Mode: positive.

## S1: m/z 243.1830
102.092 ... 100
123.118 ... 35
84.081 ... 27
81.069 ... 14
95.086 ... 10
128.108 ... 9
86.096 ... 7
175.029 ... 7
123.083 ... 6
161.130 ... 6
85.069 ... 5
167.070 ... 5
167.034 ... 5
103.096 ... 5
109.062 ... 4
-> By mass alone: 123.118 C9H15+, 102.092 C5H12NO+, 95.086 C7H11+, 86.096 C5H12N+, 84.081 C5H10N+. Formula: undetermined. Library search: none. Retention 153 s.

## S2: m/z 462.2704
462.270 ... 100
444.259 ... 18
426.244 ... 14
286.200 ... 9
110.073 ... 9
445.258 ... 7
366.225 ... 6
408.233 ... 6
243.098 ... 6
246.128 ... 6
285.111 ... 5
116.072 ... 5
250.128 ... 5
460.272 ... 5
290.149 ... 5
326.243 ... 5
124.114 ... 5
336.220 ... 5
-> Precursor loses H2O to 444.259. By mass alone: 116.072 C5H10NO2+. Formula: undetermined. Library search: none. Retention 195 s.

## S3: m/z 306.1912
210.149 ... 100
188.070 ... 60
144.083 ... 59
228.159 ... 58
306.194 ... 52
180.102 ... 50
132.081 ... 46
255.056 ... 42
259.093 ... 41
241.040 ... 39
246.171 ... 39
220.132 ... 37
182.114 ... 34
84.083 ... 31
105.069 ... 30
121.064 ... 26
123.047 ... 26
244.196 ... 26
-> Ion formula C14H28NO6+; adduct and structure open. This scan alone may not settle the call. Retention 167 s.

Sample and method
Sample origin: Ceratotherium simum simum
Instrument: maXis
Preparation in this study: Fecal extracts from a standard methanol extraction; C18 reversed-phase UHPLC with positive-mode LC-MS/MS on a Bruker maXis Impact.
Study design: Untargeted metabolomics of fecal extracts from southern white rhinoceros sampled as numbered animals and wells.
Run details: extract: methanol; method: C18 RP-UHPLC, positive mode, Bruker maXis Impact; material: feces
Study: SD Zoo - TheWilds - Maxis
